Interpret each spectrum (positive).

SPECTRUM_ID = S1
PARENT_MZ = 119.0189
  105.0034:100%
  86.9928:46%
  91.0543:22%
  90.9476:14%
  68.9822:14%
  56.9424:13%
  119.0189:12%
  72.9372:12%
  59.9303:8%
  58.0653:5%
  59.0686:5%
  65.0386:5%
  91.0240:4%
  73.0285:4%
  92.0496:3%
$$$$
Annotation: Reads as magnesium adduct ion (MgC2H7O4+). (p = 0.82) The spectrum may be mixed. Retention 118 s. CE 60.

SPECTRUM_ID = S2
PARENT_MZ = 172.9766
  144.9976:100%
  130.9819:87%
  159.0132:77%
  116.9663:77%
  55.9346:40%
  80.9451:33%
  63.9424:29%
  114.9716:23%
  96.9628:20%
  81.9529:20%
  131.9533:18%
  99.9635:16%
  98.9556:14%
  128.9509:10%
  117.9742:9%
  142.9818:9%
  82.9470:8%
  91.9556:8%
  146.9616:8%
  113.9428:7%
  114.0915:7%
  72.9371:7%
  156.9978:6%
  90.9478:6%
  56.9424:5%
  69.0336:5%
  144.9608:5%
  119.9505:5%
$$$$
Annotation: Likely inorganic or metal-containing ion. (p = 0.80) The spectrum may be mixed. Retention 120 s. CE 60.

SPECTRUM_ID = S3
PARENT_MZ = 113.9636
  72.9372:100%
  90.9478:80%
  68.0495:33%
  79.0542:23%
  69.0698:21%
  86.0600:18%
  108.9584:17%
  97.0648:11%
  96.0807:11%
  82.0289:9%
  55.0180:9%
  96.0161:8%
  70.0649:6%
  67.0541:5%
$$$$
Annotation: Reads as iron adduct ion (FeC2H4NO+). (p = 0.97). Retention 120 s. CE 60.

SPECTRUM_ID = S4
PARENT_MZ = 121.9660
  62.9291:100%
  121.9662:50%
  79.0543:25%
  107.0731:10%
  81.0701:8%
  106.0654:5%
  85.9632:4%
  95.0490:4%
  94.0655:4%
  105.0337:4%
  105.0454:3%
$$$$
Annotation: Likely inorganic or metal-containing ion. (p = 0.80) The spectrum may be mixed. Retention 123 s. CE 60.

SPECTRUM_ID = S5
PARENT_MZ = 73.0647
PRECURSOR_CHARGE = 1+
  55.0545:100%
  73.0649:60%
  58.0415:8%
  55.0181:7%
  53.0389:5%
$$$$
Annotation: C4H9O+; most likely C4H8O as [M+H]+. No structure assigned. (p = 0.95). Retention 124 s. CE 60.
Possible structures for C4H8O [M+H]+ (probability): 0.29 Butanone, CCC(C)=O; 0.11 2-methylpropanal, CC(C)C=O; 0.60 none of these
Assigned peaks: 55.0545 = C4H7+ loss of H2O; 73.0649 = C4H9O+ (precursor)

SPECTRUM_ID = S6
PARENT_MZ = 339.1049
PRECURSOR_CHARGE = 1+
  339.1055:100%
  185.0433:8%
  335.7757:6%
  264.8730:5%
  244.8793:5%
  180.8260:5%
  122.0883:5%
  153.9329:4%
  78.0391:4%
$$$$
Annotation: Best ion formula, uncertain: C14H20NaO8+. A better scan would help confirm this. Retention 124 s. CE 60.

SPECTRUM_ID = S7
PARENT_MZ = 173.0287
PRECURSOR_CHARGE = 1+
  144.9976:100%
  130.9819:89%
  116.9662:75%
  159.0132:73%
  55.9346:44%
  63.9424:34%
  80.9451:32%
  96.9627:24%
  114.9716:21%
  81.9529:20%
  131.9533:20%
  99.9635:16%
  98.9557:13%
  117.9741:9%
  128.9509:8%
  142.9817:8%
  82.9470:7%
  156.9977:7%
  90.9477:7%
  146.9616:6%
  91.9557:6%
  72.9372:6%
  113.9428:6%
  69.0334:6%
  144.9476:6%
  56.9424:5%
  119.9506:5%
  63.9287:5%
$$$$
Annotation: Likely inorganic or metal-containing ion. (p = 0.80) The spectrum may be mixed. Retention 127 s. CE 60.

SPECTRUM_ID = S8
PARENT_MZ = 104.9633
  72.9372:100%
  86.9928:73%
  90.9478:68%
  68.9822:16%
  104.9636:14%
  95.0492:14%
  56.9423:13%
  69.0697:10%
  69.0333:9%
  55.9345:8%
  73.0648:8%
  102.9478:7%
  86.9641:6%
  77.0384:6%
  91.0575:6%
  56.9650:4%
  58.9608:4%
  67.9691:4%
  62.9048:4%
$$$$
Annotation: Likely inorganic or metal-containing ion. (p = 0.80). Retention 130 s. CE 60.

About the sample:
Organism or sample type: Cormus domestica
MS platform: Thermo Q Exactive Orbitrap
Run details: extract: ethanol:water 4:1; method: positive mode, data-dependent top5 MS2; material: fruit; time: T1 (harvest ripening stage 1); chromatography: Reversed phase; ACQUITY UPLC BEH C18 (100 x 2.1mm,1.7um)
Data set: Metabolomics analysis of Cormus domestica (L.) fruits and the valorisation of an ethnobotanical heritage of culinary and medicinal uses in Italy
